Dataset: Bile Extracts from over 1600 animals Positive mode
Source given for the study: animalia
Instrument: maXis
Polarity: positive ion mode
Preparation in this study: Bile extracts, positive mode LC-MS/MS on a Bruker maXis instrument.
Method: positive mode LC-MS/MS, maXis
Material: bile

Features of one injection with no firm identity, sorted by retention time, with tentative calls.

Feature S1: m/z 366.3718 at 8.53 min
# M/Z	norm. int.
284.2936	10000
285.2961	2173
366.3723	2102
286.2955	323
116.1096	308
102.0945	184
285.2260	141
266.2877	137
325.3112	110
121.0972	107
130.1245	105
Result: Tentatively N-cyclohexyloctadecanamide, CCCCCCCCCCCCCCCCCC(=O)NC1CCCCC1 or a related isomer (C24H47NO, [M+H]+). A better scan would help confirm this. Confidence 0.60.
Peak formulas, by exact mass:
  284.2936 = C18H38NO+ (C6H10 lost)
  366.3723 = C24H48NO+ (precursor)
Ranked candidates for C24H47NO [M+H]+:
  N-cyclohexyloctadecanamide, CCCCCCCCCCCCCCCCCC(=O)NC1CCCCC1, p=60%
  none of these, p=40%

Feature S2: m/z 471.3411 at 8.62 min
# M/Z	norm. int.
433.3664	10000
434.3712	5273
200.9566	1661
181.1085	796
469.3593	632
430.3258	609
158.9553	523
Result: Ion formula probably C30H47O4+. Possibly formed in the source. Much of the strong signal is not assigned to this ion.

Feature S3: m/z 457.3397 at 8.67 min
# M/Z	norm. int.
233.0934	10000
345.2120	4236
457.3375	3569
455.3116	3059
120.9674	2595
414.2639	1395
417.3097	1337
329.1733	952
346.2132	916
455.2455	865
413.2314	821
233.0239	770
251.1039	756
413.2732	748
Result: Tentatively Tris(2-ethylhexyl)phosphate, CCCCC(CC)COP(=O)(OCC(CC)CCCC)OCC(CC)CCCC (C24H51O4P, [M+Na]+).

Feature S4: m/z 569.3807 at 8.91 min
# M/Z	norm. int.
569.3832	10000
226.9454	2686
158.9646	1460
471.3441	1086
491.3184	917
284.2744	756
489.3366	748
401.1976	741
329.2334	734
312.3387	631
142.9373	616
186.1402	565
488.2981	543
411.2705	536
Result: Composition C33H54NaO6+; not identified further. This ion alone may not settle the call.

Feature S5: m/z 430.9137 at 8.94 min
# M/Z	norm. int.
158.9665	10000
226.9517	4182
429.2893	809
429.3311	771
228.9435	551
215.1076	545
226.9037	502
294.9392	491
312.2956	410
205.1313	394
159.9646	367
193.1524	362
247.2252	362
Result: Likely inorganic or metal-containing ion. Confidence 0.80.

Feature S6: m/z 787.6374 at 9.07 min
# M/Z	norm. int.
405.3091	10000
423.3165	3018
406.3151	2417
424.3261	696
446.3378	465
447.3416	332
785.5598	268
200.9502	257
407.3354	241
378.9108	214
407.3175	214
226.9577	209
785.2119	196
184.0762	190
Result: Ion formula probably C54H84NaO2+. A better scan would help confirm this. Confidence 0.75.
Peak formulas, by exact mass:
  405.3091 = C27H42NaO+

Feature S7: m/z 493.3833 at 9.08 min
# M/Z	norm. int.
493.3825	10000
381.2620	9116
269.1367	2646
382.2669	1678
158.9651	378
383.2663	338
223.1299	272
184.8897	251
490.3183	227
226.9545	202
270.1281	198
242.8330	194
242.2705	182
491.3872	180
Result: Ion C28H54NaO5+, likely [M+Na]+ of C28H54O5; structure open. Confidence 0.82.
Peak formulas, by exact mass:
  381.2620 = C20H38NaO5+
  493.3825 = C28H54NaO5+ (precursor)
Ranked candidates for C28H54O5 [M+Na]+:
  2-ethylhexyl 6-[6-(2-ethylhexoxy)-6-oxohexoxy]hexanoate, CCCCC(CC)COC(=O)CCCCCOCCCCCC(=O)OCC(CC)CCCC, p=21%
  CCCCC(CC)COC(=O)CC(OCC(CC)CCCC)C(=O)OCC(CC)CCCC (in silico), p=3%
  none of these, p=76%

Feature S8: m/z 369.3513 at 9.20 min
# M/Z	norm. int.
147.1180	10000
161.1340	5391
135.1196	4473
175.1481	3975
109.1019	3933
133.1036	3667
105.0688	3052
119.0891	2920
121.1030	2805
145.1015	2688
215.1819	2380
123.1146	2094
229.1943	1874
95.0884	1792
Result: Composition C27H45+; not identified further.

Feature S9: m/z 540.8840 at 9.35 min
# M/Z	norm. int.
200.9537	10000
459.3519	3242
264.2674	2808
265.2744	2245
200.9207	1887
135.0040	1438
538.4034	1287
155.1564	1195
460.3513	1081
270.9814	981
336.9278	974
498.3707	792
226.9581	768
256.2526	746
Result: Likely inorganic or metal-containing ion. A better scan would help confirm this. Confidence 0.78.

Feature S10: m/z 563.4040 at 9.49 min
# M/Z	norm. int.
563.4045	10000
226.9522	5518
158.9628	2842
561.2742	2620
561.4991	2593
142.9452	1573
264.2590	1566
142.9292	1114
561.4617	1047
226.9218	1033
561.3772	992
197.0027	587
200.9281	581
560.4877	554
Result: Ion formula probably C35H56NaO4+. This ion alone may not settle the call. Much of the strong signal is not assigned to this ion.

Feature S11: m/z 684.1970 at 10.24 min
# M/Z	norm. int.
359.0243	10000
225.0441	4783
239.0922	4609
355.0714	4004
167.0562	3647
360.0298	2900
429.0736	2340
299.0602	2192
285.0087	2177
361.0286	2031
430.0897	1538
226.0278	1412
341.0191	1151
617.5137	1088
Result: Likely siloxane background ion. Confidence 0.95.

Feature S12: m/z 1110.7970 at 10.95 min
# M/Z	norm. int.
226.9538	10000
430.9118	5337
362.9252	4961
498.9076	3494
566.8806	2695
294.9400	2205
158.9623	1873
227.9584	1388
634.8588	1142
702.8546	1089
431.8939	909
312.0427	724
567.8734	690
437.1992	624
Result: Probably not a sample metabolite as such: salt cluster ion, C16H12O28F6Na15+. Confidence 0.90.

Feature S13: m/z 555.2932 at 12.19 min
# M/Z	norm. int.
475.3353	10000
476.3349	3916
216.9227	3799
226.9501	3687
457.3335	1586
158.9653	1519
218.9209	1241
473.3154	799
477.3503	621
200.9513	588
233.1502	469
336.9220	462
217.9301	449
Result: Ion formula probably C27H48NaO8S+. Class: Steroids and steroid derivatives. Confidence 0.82.
Peak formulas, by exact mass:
  218.9209 = C3NaO8S+
  233.1502 = C13H22NaO2+
  475.3353 = C27H48NaO5+ (SO3 lost)
Ranked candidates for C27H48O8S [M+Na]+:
  5b-Cyprinol sulfate, CC(CCCC(CO)COS(=O)(=O)O)C1CCC2C3C(O)CC4CC(O)CCC4(C)C3CC(O)C12C, p=10%
  CC(CCCC(CO)CO)C1CCC2C3C(O)CC4CC(OS(=O)(=O)O)CCC4(C)C3CC(O)C12C, p=4%
  none of these, p=86%
